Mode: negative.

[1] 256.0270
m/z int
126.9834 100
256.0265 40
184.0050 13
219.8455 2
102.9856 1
Likely inorganic or metal-containing ion. Confidence 0.80. CE 20.

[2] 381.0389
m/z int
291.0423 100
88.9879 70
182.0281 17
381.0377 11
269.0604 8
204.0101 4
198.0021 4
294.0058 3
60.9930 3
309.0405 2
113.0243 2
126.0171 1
Formula candidates: C15H13N2O8S- (score 0.22, explains 100%). CE 15.

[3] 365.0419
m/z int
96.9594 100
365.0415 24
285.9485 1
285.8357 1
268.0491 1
Likely inorganic or metal-containing ion. A better scan would help confirm this. Confidence 0.78. CE 10.

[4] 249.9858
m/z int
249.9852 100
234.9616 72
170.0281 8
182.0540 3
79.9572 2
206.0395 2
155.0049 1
Mass differences fit SO3 to 170.0281. Formula candidates: C7H8NO5S2- (score 0.87, explains 82%). The first would be C7H9NO5S2 as [M-H]-. CE 15.

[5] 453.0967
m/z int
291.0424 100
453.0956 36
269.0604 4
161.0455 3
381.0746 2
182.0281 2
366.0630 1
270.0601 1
Mass differences fit C6H10O5 to 291.0424. Formula candidates: C19H21N2O9S- (score 0.12, explains 100%). CE 10.

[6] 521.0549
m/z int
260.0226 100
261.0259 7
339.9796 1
The ion is C18H21N2O12S2-. A better scan would help confirm this. Confidence 0.97. CE 20.

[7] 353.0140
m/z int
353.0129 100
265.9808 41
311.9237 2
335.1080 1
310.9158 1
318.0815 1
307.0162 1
Likely inorganic or metal-containing ion. Confidence 0.80. CE 15.

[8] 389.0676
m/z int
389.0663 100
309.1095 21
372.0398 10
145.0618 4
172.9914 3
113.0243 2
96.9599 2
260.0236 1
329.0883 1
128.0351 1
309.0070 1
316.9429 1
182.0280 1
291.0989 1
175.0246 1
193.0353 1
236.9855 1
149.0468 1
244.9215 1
Mass differences fit NH3 to 372.0398, SO3 to 309.1095. Formula candidates: C14H17N2O9S- (score 0.68, explains 93%). The first would be C14H18N2O9S as [M-H]-. Under C14H17N2O9S-: fragments: 372.0398 C14H14NO9S-, 329.0883 C14H17O9-, 309.1095 C14H17N2O6-, 309.0070 C13H9O7S-, 291.0989 C14H15N2O5-, 260.0236 C9H10NO6S-, 182.0280 C8H8NO2S-, 175.0246 C6H7O6-, 172.9914 C6H5O4S-, 145.0618 C5H9N2O3-, 128.0351 C5H6NO3-, 113.0243 C5H5O3-, 96.9599 HO4S-. CE 20.

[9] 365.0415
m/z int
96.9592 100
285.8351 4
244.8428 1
Likely inorganic or metal-containing ion. Confidence 0.80. CE 20.

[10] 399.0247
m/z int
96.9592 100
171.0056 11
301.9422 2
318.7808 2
Likely inorganic or metal-containing ion. Confidence 0.80. CE 20.

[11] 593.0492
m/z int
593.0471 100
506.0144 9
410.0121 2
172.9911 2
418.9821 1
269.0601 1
Likely inorganic or metal-containing ion. A better scan would help confirm this. Confidence 0.78. CE 10.

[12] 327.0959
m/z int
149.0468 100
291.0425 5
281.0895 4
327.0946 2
Ion formula probably C12H15N4O7-. Confidence 0.64. CE 15.
Annotated peaks: m/z 281.0895 C11H13N4O5- | m/z 327.0946 C12H15N4O7- (precursor)

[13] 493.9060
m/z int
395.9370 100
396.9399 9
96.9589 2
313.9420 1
Likely inorganic or metal-containing ion. Confidence 0.80. CE 20.

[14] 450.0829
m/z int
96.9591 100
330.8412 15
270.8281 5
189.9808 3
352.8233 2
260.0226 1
Likely inorganic or metal-containing ion. Confidence 0.80. CE 20.

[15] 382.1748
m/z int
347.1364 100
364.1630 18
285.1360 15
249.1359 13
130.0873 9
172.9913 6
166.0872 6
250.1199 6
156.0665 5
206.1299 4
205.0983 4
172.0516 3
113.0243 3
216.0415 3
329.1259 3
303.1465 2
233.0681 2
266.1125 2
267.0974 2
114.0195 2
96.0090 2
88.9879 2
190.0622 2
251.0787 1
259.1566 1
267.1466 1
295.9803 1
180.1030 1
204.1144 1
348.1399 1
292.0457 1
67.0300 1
[M-H]- of C16H25N5O6; a weak lead is CC(C)CC(NC(=O)C(Cc1cnc[nH]1)NC(=O)C(N)CC(=O)O)C(=O)O or something close to it. Class: Polypeptides. Confidence 0.51. CE 25.
Annotated peaks: m/z 130.0873 C6H12NO2- | m/z 156.0665 C7H10NO3- | m/z 166.0872 C9H12NO2- | m/z 206.1299 C11H16N3O- | m/z 250.1199 C12H16N3O3- | m/z 347.1364 C16H19N4O5- | m/z 364.1630 C16H22N5O5-

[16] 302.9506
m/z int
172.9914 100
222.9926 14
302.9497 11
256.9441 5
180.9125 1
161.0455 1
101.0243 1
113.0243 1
Mass differences fit SO3 to 222.9926. Formula candidates: C10H6Cl2N2O3P- (score 0.10, explains 94%); C8H9Cl2O6S- (score 0.10, explains 100%). CE 15.

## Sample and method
Species named by the depositors: Homo sapiens
Dataset: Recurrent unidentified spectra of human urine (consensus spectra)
